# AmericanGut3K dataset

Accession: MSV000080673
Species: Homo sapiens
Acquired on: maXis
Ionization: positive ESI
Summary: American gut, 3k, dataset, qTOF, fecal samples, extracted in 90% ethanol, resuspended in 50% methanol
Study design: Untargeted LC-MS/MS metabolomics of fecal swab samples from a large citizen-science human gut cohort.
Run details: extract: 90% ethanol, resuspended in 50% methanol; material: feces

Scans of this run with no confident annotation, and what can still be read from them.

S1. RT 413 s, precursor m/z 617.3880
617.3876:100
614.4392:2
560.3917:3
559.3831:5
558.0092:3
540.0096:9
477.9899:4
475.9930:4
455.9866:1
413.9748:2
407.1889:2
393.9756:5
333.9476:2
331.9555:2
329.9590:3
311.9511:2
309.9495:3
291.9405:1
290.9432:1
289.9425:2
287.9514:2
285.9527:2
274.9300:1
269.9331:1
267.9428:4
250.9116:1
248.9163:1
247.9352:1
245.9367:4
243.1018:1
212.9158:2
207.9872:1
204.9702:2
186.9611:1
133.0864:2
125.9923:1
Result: Best ion formula, uncertain: C30H58NaO11+. A better scan would help confirm this.

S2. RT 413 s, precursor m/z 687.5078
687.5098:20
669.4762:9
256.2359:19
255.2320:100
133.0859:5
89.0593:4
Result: Best ion formula, uncertain: C35H73O12+. Class: Organooxygen compounds. What was isolated is the M+2 isotope of that ion.

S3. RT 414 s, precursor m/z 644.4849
642.4781:49
626.4536:5
625.4526:14
256.2355:19
255.2320:100 "C16H31O2+"
133.0861:6
Result: Best ion formula, uncertain: C34H71KNO7+. Another ion of the same compound would help confirm this.

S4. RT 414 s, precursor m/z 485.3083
485.3087:100 "C24H46NaO8+ precursor"
445.1997:1
441.3300:1
428.3051:1
427.2996:1 "C22H44NaO6+ (C2H2O2 lost)"
369.1592:1
352.3201:1
283.1739:1 "C12H27O7+"
275.1113:10
275.0635:1
274.2715:1
255.2295:1
231.0789:1
Result: Ion C24H46NaO8+, likely [M+Na]+ of C24H46O8; structure open. A better scan would help confirm this.
Candidates for C24H46O8 [M+Na]+, with the chance of each: CCCCCCCCCCCCCC(=O)OCCOCCOCCOCCOCC(=O)O (in silico) (17%); something else (83%)

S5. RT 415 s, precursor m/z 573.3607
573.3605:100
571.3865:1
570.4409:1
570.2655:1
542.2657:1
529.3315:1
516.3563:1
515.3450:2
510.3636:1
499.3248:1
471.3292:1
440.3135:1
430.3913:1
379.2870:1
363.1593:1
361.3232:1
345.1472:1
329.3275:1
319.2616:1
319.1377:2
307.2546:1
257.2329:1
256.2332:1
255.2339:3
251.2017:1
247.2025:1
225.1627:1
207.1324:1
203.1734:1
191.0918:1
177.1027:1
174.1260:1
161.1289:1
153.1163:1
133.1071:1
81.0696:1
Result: Composition C28H54NaO10+; not identified further. A better scan would help confirm this.

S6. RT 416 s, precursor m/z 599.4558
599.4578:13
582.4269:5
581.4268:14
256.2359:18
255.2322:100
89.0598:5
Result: Best ion formula, uncertain: C31H65O10+. What was isolated is the M+2 isotope of that ion.

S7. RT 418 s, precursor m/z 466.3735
449.3477:11 "C24H49O7+ (NH3 lost)"
256.2356:18
255.2319:100 "C16H31O2+"
Result: [M+NH4]+ of C24H48O7; a weak lead is CCCCCCCCCCCCCC(=O)OCCOCCOCCOCCOCCO or something close to it. Class: Fatty Acyls.
Candidates for C24H48O7 [M+NH4]+, with the chance of each: CCCCCCCCCCCCCC(=O)OCCOCCOCCOCCOCCO (67%); something else (33%)

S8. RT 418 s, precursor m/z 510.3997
510.4000:12 "C26H56NO8+ precursor"
493.3696:16 "C26H53O8+ (NH3 lost)"
369.3550:5
256.2346:15
255.2316:100 "C16H31O2+"
142.0277:6
Result: [M+NH4]+ of C26H52O8; a weak lead is CCCCCCCCCCCCCC(=O)OCCOCCOCCOCCOCCOCCO or something close to it. Class: Fatty Acyls.
Candidates for C26H52O8 [M+NH4]+, with the chance of each: CCCCCCCCCCCCCC(=O)OCCOCCOCCOCCOCCOCCO (60%); something else (40%)

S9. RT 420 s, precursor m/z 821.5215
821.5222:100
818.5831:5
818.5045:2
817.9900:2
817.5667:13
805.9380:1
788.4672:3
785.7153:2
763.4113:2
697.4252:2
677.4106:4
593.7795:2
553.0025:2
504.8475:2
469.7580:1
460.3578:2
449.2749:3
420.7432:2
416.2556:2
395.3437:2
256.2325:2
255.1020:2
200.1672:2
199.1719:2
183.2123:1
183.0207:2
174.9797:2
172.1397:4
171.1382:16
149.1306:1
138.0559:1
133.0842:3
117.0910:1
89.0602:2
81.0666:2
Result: Best ion formula, uncertain: C40H78NaO15+. A better scan would help confirm this.

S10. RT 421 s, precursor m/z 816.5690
816.5653:33 "C40H82NO15+ precursor"
813.4418:5
172.1409:5
171.1379:100 "C10H19O2+"
Result: [M+NH4]+ of C40H78O15; a weak lead is CCCCCCCC(=O)OCCOCCOCCOCCOCCOCCOCCOCCOCCOCCOCCOCCOC(=O)CCCCCCC or something close to it. A better scan would help confirm this.
Candidates for C40H78O15 [M+NH4]+, with the chance of each: CCCCCCCC(=O)OCCOCCOCCOCCOCCOCCOCCOCCOCCOCCOCCOCCOC(=O)CCCCCCC (39%); CCCCCCCCCC(=O)OCCOCCOCCOCCOCCOCCOCCOCCOCCOCCOCCOCCOC(=O)CCCCC (10%); CCCCC(CC)C(=O)OCCOCCOCCOCCOCCOCCOCCOCCOCCOCCOCCOCCOC(=O)C(CC)CCCC (10%); CCCCCCCC(=O)OCCOCCOCCOCCOCCOCCOCCOCCOCCOCCOCCOCCOC(=O)C(CC)CCCC (8%); something else (33%)

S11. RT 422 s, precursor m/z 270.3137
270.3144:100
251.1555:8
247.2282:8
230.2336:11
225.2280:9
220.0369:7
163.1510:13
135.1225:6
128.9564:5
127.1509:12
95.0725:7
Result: Best ion formula, uncertain: C18H40N+. A better scan would help confirm this.

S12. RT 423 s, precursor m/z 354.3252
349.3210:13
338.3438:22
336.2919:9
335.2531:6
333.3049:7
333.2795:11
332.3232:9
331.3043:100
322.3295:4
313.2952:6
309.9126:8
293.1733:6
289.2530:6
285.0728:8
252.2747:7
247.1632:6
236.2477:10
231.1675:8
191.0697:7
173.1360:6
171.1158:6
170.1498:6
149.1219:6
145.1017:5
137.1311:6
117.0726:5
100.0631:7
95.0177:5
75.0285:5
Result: By mass alone: 145.1017 C11H13+.

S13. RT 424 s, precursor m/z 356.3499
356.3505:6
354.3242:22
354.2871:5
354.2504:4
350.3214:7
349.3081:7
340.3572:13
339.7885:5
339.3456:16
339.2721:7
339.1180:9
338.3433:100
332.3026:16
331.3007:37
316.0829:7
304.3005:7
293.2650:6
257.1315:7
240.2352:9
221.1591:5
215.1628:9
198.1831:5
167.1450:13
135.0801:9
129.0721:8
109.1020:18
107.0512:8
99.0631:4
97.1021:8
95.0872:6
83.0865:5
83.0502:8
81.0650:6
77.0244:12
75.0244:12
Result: Composition C22H46NO2+; not identified further. A better scan would help confirm this.

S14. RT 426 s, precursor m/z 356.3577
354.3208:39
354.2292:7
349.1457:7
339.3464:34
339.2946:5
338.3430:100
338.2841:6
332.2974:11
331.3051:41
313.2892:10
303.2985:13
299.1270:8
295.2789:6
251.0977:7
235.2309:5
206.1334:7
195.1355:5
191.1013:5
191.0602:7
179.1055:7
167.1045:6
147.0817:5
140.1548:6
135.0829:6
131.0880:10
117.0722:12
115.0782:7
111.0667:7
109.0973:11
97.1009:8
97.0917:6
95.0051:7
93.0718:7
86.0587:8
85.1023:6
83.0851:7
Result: By mass alone: 97.1009 C7H13+, 83.0851 C6H11+.

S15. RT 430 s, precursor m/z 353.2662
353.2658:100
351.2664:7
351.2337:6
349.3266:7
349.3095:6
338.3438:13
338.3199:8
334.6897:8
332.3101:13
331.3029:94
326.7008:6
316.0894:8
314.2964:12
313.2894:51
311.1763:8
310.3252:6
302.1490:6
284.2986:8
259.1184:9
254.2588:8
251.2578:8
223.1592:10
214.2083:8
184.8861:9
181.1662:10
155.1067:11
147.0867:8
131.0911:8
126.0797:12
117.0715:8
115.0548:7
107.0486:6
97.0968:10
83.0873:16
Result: Composition C19H38NaO4+; not identified further. Another ion of the same compound would help confirm this. Some main peaks are unassigned, so the spectrum may be mixed.

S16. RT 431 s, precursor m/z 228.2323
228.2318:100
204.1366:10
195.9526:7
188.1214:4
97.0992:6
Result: Best ion formula, uncertain: C14H30NO+.
